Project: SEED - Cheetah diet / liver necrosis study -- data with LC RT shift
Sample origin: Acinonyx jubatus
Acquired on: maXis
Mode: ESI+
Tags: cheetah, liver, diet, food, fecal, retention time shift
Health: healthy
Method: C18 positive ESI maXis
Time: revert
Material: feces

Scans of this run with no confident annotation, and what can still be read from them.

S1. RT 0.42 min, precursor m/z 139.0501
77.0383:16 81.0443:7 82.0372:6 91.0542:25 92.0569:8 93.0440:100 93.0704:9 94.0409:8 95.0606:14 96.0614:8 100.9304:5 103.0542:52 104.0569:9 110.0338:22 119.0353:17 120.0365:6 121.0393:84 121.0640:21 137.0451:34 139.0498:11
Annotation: Tentatively Urocanic acid, O=C(O)C=Cc1cnc[nH]1 (C6H6N2O2, [M+H]+). This scan alone may not settle the call. Estimated probability 0.56.
Structure candidates for C6H6N2O2 [M+H]+, most likely first: Urocanic acid, O=C(O)C=Cc1cnc[nH]1 (0.56); 2-aminonicotinic acid, Nc1ncccc1C(=O)O (0.03); 1H-1,4-diazepine-2-carboxylic acid, O=C(O)C1=CN=CC=CN1 (0.03); something else (0.38)
Annotated peaks: 81.0443 = C4H5N2+; 93.0440 = C5H5N2+; 95.0606 = C5H7N2+; 121.0393 = C6H5N2O+

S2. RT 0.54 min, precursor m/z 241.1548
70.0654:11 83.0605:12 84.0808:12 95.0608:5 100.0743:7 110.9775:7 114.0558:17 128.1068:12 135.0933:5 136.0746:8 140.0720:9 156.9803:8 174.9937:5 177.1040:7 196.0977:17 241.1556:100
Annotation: Ion C12H21N2O3+, likely [M+H]+ of C12H20N2O3; structure open. Estimated probability 0.70.
Annotated peaks: 70.0654 = C4H8N+; 83.0605 = C4H7N2+; 84.0808 = C5H10N+; 95.0608 = C5H7N2+; 114.0558 = C5H8NO2+; 128.1068 = C7H14NO+; 196.0977 = C10H14NO3+; 241.1556 = C12H21N2O3+ (precursor)

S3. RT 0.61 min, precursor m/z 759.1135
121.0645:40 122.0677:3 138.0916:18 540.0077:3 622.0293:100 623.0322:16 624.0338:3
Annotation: Low-mass fragments fit 138.0916 C8H12NO+, 121.0645 C8H9O+.

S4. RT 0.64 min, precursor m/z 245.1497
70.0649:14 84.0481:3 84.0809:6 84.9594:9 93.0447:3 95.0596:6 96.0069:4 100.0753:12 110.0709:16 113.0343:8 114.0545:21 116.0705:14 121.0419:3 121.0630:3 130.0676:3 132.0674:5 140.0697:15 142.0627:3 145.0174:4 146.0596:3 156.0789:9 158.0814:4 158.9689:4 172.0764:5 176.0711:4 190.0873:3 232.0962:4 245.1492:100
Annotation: Ion C11H21N2O4+, likely [M+H]+ of C11H20N2O4; structure open. Class: Carboxylic acids and derivatives. Estimated probability 0.79.
Annotated peaks: 70.0649 = C4H8N+; 84.0809 = C5H10N+; 93.0447 = C5H5N2+; 95.0596 = C5H7N2+; 100.0753 = C5H10NO+; 113.0343 = C4H5N2O2+; 114.0545 = C5H8NO2+; 116.0705 = C5H10NO2+; 132.0674 = C8H8N2+•; 140.0697 = C7H10NO2+; 146.0596 = C9H8NO+; 158.0814 = C7H12NO3+; 245.1492 = C11H21N2O4+ (precursor)

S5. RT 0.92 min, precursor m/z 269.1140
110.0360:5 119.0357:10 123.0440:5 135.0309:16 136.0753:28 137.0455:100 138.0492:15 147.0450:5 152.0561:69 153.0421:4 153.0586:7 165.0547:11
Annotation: Tentative composition C12H17N2O5+. This scan alone may not settle the call. Estimated probability 0.76.
Annotated peaks: 123.0440 = C7H7O2+; 135.0309 = C7H5NO2+•; 136.0753 = C8H10NO+; 147.0450 = C9H7O2+; 152.0561 = C4H10NO5+; 165.0547 = C9H9O3+

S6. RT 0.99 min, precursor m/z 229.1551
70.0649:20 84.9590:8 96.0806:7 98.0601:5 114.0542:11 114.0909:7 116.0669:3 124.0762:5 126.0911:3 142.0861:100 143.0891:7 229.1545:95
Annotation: Tentatively Tmap, CC(C(=O)N1CCCC1C(=O)[O-])[N+](C)(C)C (C11H21N2O3, [M]+). Estimated probability 0.68.
Structure candidates, most likely first: Tmap, CC(C(=O)N1CCCC1C(=O)[O-])[N+](C)(C)C as [M]+ (0.68); C[N+](C)(C)CCC(=O)N1CCCC1C(=O)O as [M]+ (in silico) (0.03); something else (0.29)
Annotated peaks: 70.0649 = C4H8N+; 96.0806 = C6H10N+; 98.0601 = C5H8NO+; 114.0542 = C5H8NO2+; 114.0909 = C6H12NO+; 124.0762 = C7H10NO+; 142.0861 = C7H12NO2+; 229.1545 = C11H21N2O3+ (precursor)

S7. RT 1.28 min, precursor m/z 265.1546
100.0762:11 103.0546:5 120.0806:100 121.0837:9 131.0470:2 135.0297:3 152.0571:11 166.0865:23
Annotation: Tentatively 2-(5-aminopentanoylamino)-3-phenylpropanoic acid, NCCCCC(=O)NC(Cc1ccccc1)C(=O)O or a related isomer (C14H20N2O3, [M+H]+). Class: Carboxylic acids and derivatives. Estimated probability 0.51.
Structure candidates for C14H20N2O3 [M+H]+, most likely first: 2-(5-aminopentanoylamino)-3-phenylpropanoic acid, NCCCCC(=O)NC(Cc1ccccc1)C(=O)O (0.24); 2-(4-aminopentanoylamino)-3-phenylpropanoic acid, CC(N)CCC(=O)NC(Cc1ccccc1)C(=O)O (0.11); 2-[(4-amino-2-methylbutanoyl)amino]-3-phenylpropanoic acid, CC(CCN)C(=O)NC(Cc1ccccc1)C(=O)O (0.04); something else (0.61)
Annotated peaks: 100.0762 = C5H10NO+; 103.0546 = C8H7+; 120.0806 = C8H10N+; 152.0571 = C7H8N2O2+•; 166.0865 = C9H12NO2+

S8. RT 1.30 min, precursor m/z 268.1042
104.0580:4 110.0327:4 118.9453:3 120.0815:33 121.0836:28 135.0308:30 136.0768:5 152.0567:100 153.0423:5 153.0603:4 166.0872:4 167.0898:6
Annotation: Tentatively 2'-Deoxyguanosine, N=c1nc(O)c2ncn(C3CC(O)C(CO)O3)c2[nH]1 (C10H13N5O4, [M+H]+). Class: Purine nucleosides. Estimated probability 0.57.
Structure candidates for C10H13N5O4 [M+H]+, most likely first: 2'-Deoxyguanosine, N=c1nc(O)c2ncn(C3CC(O)C(CO)O3)c2[nH]1 (0.57); Nc1nc(=O)c2ncn(C3OC(CO)CC3O)c2[nH]1 (0.04); something else (0.39)
Annotated peaks: 120.0815 = C8H10N+; 135.0308 = C5H3N4O+; 152.0567 = C5H6N5O+

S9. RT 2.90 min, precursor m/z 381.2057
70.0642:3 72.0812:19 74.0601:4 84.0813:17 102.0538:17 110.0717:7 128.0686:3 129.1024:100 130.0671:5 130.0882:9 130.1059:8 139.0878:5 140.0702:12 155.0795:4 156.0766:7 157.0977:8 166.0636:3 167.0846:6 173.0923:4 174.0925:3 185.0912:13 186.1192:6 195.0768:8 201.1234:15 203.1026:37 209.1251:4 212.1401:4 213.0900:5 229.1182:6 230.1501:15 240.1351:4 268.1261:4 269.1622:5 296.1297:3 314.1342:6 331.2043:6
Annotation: Low-mass fragments fit 157.0977 C7H13N2O2+, 156.0766 C6H10N3O2+, 129.1024 C6H13N2O+, 84.0813 C5H10N+, 72.0812 C4H10N+.

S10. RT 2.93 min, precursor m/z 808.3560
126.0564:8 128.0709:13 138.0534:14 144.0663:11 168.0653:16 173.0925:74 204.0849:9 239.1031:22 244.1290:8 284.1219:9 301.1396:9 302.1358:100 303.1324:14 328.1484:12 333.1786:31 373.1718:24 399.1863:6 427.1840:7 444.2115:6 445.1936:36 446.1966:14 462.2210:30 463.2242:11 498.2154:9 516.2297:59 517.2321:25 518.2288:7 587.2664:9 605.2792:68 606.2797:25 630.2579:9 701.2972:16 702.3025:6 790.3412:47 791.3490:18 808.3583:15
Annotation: Tentatively CC(=O)NC1C(O)OC(CO)C(O)C1OC(C)C(=O)NC(C)C(=O)NC(CCC(=O)NC(CCCC(N)C(=O)O)C(=O)NC(C)C(=O)NC(C)C(=O)O)C(=O)O or a related isomer (C32H53N7O17, [M+H]+). Class: Polypeptides. Estimated probability 0.63.
Structure candidates for C32H53N7O17 [M+H]+, most likely first: CC(=O)NC1C(O)OC(CO)C(O)C1OC(C)C(=O)NC(C)C(=O)NC(CCC(=O)NC(CCCC(N)C(=O)O)C(=O)NC(C)C(=O)NC(C)C(=O)O)C(=O)O (0.63); something else (0.37)
Annotated peaks: 128.0709 = C6H10NO2+; 138.0534 = C5H6N4O+•; 144.0663 = C6H10NO3+; 168.0653 = C8H10NO3+; 173.0925 = C7H13N2O3+; 244.1290 = C10H18N3O4+; 301.1396 = C13H21N2O6+; 445.1936 = C18H29N4O9+; 518.2288 = C17H36N5O13+; 630.2579 = C21H40N7O15+; 701.2972 = C29H45N6O14+; 808.3583 = C32H54N7O17+ (precursor)

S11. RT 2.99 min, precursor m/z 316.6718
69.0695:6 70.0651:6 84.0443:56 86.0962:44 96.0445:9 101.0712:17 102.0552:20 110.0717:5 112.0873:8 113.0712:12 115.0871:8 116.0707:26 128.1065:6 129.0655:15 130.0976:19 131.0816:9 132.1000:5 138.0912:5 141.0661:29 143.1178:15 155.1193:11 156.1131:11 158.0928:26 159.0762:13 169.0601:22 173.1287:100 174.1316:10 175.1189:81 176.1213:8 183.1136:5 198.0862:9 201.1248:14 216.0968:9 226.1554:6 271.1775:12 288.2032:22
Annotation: Low-mass fragments fit 116.0707 C5H10NO2+, 115.0871 C5H11N2O+, 113.0712 C5H9N2O+, 112.0873 C5H10N3+, 102.0552 C4H8NO2+, 101.0712 C4H9N2O+, 96.0445 C5H6NO+, 86.0962 C5H12N+, 84.0443 C4H6NO+, 70.0651 C4H8N+, 69.0695 C5H9+.

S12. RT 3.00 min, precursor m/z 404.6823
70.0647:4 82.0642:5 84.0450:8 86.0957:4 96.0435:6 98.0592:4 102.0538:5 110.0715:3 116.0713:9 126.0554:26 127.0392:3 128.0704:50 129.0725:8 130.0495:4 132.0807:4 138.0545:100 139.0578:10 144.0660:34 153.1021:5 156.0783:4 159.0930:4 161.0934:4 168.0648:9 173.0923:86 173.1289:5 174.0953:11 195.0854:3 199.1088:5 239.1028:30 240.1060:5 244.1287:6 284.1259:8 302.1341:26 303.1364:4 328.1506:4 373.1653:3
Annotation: Low-mass fragments fit 173.0923 C7H13N2O3+, 144.0660 C6H10NO3+, 128.0704 C6H10NO2+, 126.0554 C6H8NO2+, 84.0450 C4H6NO+.

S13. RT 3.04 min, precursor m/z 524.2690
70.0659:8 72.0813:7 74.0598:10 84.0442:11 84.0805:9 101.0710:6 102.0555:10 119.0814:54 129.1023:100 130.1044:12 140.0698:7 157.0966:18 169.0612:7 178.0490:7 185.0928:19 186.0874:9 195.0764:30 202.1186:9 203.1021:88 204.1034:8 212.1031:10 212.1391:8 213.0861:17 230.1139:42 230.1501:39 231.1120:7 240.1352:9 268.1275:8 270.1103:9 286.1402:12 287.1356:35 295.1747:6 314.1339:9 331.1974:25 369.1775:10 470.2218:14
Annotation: Low-mass fragments fit 169.0612 C7H9N2O3+, 129.1023 C6H13N2O+, 119.0814 C4H11N2O2+, 102.0555 C4H8NO2+, 101.0710 C4H9N2O+, 84.0805 C5H10N+, 84.0442 C4H6NO+, 74.0598 C3H8NO+, 72.0813 C4H10N+.

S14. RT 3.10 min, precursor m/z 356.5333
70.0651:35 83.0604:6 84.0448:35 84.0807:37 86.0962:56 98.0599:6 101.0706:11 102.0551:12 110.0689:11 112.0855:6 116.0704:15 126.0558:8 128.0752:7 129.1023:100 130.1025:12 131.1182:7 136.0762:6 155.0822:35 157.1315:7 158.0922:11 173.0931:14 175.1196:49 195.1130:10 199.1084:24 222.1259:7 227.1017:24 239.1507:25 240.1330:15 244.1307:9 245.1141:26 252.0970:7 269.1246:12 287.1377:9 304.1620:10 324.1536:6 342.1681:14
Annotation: Low-mass fragments fit 136.0762 C8H10NO+, 131.1182 C6H15N2O+, 129.1023 C6H13N2O+, 116.0704 C5H10NO2+, 102.0551 C4H8NO2+, 101.0706 C4H9N2O+, 98.0599 C5H8NO+, 86.0962 C5H12N+, 84.0807 C5H10N+, 84.0448 C4H6NO+, 83.0604 C4H7N2+, 70.0651 C4H8N+.

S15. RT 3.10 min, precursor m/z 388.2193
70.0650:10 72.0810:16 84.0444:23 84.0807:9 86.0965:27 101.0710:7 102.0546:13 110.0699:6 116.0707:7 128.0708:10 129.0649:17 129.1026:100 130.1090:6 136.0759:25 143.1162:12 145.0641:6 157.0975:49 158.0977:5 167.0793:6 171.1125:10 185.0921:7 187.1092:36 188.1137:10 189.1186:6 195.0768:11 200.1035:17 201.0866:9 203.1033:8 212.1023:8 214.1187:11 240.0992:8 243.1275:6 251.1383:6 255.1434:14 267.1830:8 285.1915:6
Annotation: Ion C16H30N5O6+, likely [M+H]+ of C16H29N5O6; structure open. This scan alone may not settle the call. Estimated probability 0.86.
Annotated peaks: 70.0650 = C4H8N+; 72.0810 = C4H10N+; 84.0444 = C4H6NO+; 84.0807 = C5H10N+; 86.0965 = C5H12N+; 101.0710 = C4H9N2O+; 102.0546 = C4H8NO2+; 116.0707 = C5H10NO2+; 128.0708 = C6H10NO2+; 129.1026 = C6H13N2O+; 136.0759 = C8H10NO+; 145.0641 = C10H9O+; 157.0975 = C7H13N2O2+; 171.1125 = C8H15N2O2+; 185.0921 = C8H13N2O3+; 195.0768 = C9H11N2O3+; 200.1035 = C8H14N3O3+; 201.0866 = C8H13N2O4+; 203.1033 = C8H15N2O4+; 212.1023 = C9H14N3O3+; 214.1187 = C9H16N3O3+; 251.1383 = C13H19N2O3+; 285.1915 = C13H25N4O3+
